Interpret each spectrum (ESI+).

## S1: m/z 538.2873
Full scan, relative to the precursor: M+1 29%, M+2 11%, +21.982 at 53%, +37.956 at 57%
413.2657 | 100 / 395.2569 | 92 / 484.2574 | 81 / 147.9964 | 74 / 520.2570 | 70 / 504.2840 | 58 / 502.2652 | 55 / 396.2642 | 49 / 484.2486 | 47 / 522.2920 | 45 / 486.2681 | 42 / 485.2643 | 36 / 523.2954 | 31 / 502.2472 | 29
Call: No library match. Tentative formulas, best first: C30H40N3O6+ (91% of fragment height). Losses from the precursor: 2 H2O to 502.2652, 3 H2O to 484.2574. RT = 1.7 min Collision energy 15.

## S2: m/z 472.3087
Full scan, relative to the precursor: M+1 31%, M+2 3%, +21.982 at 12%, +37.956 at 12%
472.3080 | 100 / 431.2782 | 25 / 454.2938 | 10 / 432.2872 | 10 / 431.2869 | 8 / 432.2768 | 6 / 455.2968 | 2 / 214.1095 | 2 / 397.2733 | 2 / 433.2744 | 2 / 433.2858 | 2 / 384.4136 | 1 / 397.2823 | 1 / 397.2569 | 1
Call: Best ion formula, uncertain: C22H42N5O6+. The call may need more than this one scan. RT = 1.7 min Collision energy 15.

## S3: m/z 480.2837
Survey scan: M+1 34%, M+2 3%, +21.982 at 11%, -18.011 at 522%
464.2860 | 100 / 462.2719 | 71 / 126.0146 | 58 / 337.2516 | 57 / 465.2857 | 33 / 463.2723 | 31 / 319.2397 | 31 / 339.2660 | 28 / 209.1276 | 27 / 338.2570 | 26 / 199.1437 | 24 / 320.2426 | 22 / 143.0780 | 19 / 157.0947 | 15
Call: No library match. No formula scored well. Losses from the precursor: H2O to 462.2719, C2H8NO4P to 339.2660. RT = 1.7 min Collision energy 15.

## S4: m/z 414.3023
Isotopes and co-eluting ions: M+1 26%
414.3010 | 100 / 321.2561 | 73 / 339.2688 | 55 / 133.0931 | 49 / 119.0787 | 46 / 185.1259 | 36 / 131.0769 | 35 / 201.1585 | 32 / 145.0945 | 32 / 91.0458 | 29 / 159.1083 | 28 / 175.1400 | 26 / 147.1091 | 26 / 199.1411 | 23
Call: Best ion formula, uncertain: C26H40NO3+. Another ion of the same compound would help confirm this. Much of the strong signal is not assigned to this ion. RT = 1.8 min Collision energy 15.

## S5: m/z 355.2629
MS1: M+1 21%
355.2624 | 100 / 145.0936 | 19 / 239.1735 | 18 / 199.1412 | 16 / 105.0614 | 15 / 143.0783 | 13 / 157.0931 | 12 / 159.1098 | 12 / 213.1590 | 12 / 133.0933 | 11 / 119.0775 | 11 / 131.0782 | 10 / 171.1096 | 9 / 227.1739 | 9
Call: Ion formula C24H35O2+; adduct and structure open. Another ion of the same compound would help confirm this. Much of the strong signal is not assigned to this ion. RT = 1.8 min Collision energy 15.

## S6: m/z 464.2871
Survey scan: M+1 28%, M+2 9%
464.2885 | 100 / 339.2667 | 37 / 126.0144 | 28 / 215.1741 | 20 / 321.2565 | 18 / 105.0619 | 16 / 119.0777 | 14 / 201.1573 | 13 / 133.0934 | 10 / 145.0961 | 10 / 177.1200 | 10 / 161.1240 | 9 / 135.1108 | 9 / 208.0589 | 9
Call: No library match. No formula scored well. RT = 1.8 min Collision energy 15.

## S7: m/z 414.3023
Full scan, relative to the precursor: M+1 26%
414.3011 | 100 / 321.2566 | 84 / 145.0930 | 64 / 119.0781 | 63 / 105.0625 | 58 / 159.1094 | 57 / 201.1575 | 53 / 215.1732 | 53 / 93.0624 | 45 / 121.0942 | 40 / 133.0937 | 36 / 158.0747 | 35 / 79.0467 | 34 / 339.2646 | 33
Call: Best ion formula, uncertain: C26H40NO3+. Another ion of the same compound would help confirm this. Much of the strong signal is not assigned to this ion. RT = 1.8 min Collision energy 15.

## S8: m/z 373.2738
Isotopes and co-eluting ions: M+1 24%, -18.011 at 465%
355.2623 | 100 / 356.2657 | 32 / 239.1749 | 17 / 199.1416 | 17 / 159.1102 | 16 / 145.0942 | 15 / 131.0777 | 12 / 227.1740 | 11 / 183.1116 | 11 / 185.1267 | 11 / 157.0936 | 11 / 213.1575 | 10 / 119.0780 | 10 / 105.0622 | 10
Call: Ion formula C24H37O3+; adduct and structure open. Much of the strong signal is not assigned to this ion. RT = 1.8 min Collision energy 15.

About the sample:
Acquired on: Waters SYNAPT G2-S
